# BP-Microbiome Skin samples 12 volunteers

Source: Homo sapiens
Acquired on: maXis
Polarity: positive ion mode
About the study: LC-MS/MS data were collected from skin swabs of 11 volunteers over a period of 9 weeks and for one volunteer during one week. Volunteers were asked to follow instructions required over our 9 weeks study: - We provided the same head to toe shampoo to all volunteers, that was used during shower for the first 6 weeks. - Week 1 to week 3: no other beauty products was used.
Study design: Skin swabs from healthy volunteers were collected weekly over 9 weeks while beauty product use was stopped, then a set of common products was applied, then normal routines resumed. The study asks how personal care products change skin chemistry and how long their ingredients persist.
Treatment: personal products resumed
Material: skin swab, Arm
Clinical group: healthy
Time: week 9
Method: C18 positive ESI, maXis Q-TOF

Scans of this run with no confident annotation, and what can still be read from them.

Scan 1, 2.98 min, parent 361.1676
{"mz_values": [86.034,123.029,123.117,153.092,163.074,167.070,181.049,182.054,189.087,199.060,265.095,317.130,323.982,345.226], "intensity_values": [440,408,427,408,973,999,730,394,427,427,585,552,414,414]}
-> Ion formula C20H25O6+; adduct and structure open. This scan alone may not settle the call. Some main peaks are unassigned, so the spectrum may be mixed.

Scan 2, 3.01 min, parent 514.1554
{"mz_values": [165.050,167.099,175.105,177.051,181.048,192.109,199.057,215.145,297.095,315.102,325.100,343.101,370.130,374.103], "intensity_values": [171,105,125,99,999,101,167,105,112,125,307,180,101,103], "assignment": ["","","","","C9H9O4+","","","","C14H17O7+","C21H15O3+","","C15H19O9+","C20H20NO6+",""]}
-> Ion formula probably C22H28NO13+. Estimated probability 0.78.

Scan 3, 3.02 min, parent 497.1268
{"mz_values": [151.038,171.065,181.048,182.056,199.061,267.160,313.100,325.092,343.105,344.100,419.037,454.789,461.175,477.288], "intensity_values": [209,107,999,218,142,115,159,216,146,177,124,120,144,109], "assignment": ["C8H7O3+","C8H11O4+","C9H9O4+","","C9H11O5+","","","C15H17O8+","","","","","",""]}
-> Ion formula probably C22H25O13+. This scan alone may not settle the call. Estimated probability 0.83.
Ranked candidates for C22H24O13 [M+H]+: COc1cc(C(=O)OCC2OC(Oc3ccc(O)c(C(=O)O)c3)C(O)C(O)C2O)cc(OC)c1O: 0.09; COc1cc(C(=O)OCC2OC(Oc3cc(C(=O)O)ccc3O)C(O)C(O)C2O)cc(OC)c1O: 0.05; something else: 0.86

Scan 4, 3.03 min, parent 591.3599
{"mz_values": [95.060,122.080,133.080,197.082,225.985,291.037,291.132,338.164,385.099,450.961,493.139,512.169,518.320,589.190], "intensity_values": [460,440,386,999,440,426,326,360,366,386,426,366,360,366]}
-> Ion formula probably C26H55O14+. This scan alone may not settle the call. Some main peaks are unassigned, so the spectrum may be mixed.

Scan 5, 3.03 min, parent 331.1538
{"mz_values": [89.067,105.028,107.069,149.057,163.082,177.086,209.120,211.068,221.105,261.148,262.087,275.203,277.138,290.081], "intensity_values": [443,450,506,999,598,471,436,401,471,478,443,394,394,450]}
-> Ion formula probably C19H23O5+. This scan alone may not settle the call. Some main peaks are unassigned, so the spectrum may be mixed.

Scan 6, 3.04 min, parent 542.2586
{"mz_values": [133.064,137.059,138.062,163.072,181.051,189.089,251.038,263.106,267.131,295.129,327.158,345.168,346.174,507.510], "intensity_values": [128,715,149,261,132,142,103,163,115,141,999,545,296,137], "assignment": ["C9H9O+","C8H9O2+","","","","C12H13O2+","C8H11O9+","C18H15O2+","","","","C20H25O5+","",""]}
-> Ion C26H40NO11+, likely [M+NH4]+ of C26H36O11; structure open. Estimated probability 0.86.
Ranked candidates for C26H36O11 [M+NH4]+: COc1cc(CC(CO)C(CO)Cc2ccc(OC3OC(CO)C(O)C(O)C3O)c(OC)c2)ccc1O: 0.27; COc1cc(CCC(OC2OC(CO)C(O)C(O)C2O)C(O)CCCc2ccc(O)c(O)c2)ccc1O: 0.08; something else: 0.65

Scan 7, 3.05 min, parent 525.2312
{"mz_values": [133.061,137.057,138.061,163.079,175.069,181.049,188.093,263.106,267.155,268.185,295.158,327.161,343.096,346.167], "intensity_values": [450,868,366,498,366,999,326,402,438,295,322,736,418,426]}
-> Ion formula probably C26H37O11+. This scan alone may not settle the call. Some main peaks are unassigned, so the spectrum may be mixed.

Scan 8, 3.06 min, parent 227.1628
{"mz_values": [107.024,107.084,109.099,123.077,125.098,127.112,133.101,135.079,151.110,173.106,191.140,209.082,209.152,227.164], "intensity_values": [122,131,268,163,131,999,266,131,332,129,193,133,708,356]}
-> Ion formula probably C13H23O3+. Some main peaks are unassigned, so the spectrum may be mixed.

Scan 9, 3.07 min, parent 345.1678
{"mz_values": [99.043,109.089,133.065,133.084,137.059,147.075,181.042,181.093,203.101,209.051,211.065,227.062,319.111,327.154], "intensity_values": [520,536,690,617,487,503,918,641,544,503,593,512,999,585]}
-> Ion formula C20H25O5+; adduct and structure open. This scan alone may not settle the call. Some main peaks are unassigned, so the spectrum may be mixed.

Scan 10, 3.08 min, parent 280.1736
{"mz_values": [97.101,98.101,107.085,125.094,153.090,171.101,176.043,189.110,198.131,227.127,228.129,245.136,246.140,263.144], "intensity_values": [122,81,111,238,116,340,121,236,93,822,154,999,306,182], "assignment": ["C7H13+","","C8H11+","","C9H13O2+","C9H15O3+","","C9H17O4+","","C12H19O4+","","C12H21O5+","",""]}
-> A weak lead: MG 9:1;O2, C12H22O6, [M+NH4]+. Estimated probability 0.52.

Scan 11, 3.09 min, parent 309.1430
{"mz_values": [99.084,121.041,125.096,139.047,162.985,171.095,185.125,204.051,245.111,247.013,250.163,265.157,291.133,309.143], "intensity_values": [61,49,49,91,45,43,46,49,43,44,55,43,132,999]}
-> Ion formula probably C15H21N2O5+. This scan alone may not settle the call.

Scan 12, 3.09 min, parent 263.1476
{"mz_values": [97.099,125.093,126.099,127.076,171.102,181.157,189.110,209.152,227.127,227.158,228.128,245.140,246.141,246.195], "intensity_values": [390,391,144,128,371,112,536,128,749,145,282,999,249,132], "assignment": ["","","","C7H11O2+","C9H15O3+","","C9H17O4+","","C12H19O4+","","","C12H21O5+","",""]}
-> Ion formula probably C12H23O6+. Estimated probability 0.77.

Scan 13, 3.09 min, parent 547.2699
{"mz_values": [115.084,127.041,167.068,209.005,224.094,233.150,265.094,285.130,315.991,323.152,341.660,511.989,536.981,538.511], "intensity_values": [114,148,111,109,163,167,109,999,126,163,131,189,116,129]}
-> Ion formula C24H44NaO12+; adduct and structure open. Another ion of the same compound would help confirm this.

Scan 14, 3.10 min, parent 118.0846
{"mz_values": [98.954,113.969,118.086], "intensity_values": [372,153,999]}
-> Ion formula probably C5H12NO2+.

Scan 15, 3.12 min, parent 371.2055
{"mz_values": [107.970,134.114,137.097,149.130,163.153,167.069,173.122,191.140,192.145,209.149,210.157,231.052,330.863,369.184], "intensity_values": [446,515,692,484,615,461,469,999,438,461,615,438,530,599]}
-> Ion formula probably C19H31O7+. Some main peaks are unassigned, so the spectrum may be mixed.

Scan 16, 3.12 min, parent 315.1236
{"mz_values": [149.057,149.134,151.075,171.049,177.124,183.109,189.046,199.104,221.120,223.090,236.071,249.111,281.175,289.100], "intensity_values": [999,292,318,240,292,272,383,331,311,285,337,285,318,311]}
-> Ion formula probably C18H19O5+. Another ion of the same compound would help confirm this. Some main peaks are unassigned, so the spectrum may be mixed.

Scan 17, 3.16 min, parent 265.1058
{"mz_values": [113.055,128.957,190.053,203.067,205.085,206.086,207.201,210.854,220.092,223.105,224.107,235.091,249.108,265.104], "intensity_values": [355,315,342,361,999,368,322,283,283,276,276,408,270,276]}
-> Ion formula probably C14H17O5+. This scan alone may not settle the call. Some main peaks are unassigned, so the spectrum may be mixed.

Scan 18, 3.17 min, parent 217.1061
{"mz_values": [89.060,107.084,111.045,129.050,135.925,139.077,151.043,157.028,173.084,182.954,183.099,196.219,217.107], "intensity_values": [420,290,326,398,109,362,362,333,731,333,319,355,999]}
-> Ion formula probably C10H17O5+. Another ion of the same compound would help confirm this. Some main peaks are unassigned, so the spectrum may be mixed.

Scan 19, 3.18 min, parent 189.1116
{"mz_values": [83.094,83.870,93.068,97.101,107.045,107.085,125.095,125.123,143.106,153.088,171.102,172.100,172.119,189.112], "intensity_values": [37,36,35,189,35,48,282,41,41,53,184,62,37,999], "assignment": ["","","","C7H13+","","C8H11+","C8H13O+","","C8H15O2+","","C9H15O3+","","","C9H17O4+ precursor"]}
-> Ion C9H17O4+, likely [M+H]+ of C9H16O4; structure open. This scan alone may not settle the call. Estimated probability 0.78.
Ranked candidates for C9H16O4 [M+H]+: Azelaic acid, O=C(O)CCCCCCCC(=O)O: 0.29; something else: 0.71

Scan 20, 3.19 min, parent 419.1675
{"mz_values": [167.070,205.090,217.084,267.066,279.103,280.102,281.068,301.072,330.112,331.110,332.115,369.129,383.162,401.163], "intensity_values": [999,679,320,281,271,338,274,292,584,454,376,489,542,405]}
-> Ion formula C22H27O8+; adduct and structure open. This scan alone may not settle the call. Some main peaks are unassigned, so the spectrum may be mixed.

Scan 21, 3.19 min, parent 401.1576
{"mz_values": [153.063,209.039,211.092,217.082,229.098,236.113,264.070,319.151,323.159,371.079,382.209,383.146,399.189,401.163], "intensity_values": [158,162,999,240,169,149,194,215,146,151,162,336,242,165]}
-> Ion formula probably C22H25O7+. This scan alone may not settle the call. Some main peaks are unassigned, so the spectrum may be mixed.

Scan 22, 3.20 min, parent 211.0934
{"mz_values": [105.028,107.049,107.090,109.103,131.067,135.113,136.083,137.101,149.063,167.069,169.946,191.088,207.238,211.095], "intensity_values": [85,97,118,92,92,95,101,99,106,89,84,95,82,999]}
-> Ion formula C9H16NaO4+; adduct and structure open. Another ion of the same compound would help confirm this.

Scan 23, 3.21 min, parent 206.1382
{"mz_values": [97.097,125.096,125.114,135.081,139.025,143.100,149.099,153.088,166.835,170.826,171.101,189.111,190.115,206.137], "intensity_values": [172,277,121,97,99,112,79,99,92,94,362,999,294,284], "assignment": ["","C8H13O+","","C9H11O+","","","","","","","C9H15O3+","C9H17O4+","","C9H20NO4+ precursor"]}
-> [M+NH4]+ of C9H16O4, probably Azelaic acid, O=C(O)CCCCCCCC(=O)O. Likely class: Fatty Acyls. This scan alone may not settle the call. Estimated probability 0.84.
Ranked candidates for C9H16O4 [M+NH4]+: Azelaic acid, O=C(O)CCCCCCCC(=O)O: 0.84; something else: 0.16

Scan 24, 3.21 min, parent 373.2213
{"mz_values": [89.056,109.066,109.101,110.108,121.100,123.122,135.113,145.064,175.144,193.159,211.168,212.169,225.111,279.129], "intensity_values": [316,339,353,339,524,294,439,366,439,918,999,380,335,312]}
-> Ion C19H33O7+, likely [M+H]+ of C19H32O7; structure open. Some main peaks are unassigned, so the spectrum may be mixed.

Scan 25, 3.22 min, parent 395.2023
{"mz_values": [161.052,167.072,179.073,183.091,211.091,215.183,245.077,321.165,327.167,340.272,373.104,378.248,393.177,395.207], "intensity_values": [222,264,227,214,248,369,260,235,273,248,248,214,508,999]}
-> Ion formula C19H32NaO7+; adduct and structure open. Another ion of the same compound would help confirm this. Some main peaks are unassigned, so the spectrum may be mixed.

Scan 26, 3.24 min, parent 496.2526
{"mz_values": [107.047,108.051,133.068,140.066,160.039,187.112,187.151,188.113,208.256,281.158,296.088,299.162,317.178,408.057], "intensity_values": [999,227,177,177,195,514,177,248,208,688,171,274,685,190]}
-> Ion formula probably C25H38NO9+.

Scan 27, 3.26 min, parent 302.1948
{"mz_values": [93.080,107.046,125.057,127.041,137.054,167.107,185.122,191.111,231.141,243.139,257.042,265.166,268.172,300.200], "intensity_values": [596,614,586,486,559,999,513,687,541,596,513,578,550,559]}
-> Ion formula probably C15H28NO5+. This scan alone may not settle the call. Some main peaks are unassigned, so the spectrum may be mixed.

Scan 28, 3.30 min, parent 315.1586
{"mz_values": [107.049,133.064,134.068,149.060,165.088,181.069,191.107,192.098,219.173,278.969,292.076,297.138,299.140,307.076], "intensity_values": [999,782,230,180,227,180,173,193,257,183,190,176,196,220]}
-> Ion formula C19H23O4+; adduct and structure open. Possibly formed in the source. Some main peaks are unassigned, so the spectrum may be mixed.

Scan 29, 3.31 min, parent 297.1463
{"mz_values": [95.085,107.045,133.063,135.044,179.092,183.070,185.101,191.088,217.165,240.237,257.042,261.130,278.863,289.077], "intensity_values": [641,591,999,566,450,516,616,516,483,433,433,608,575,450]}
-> Ion formula probably C19H21O3+. This scan alone may not settle the call. Some main peaks are unassigned, so the spectrum may be mixed.
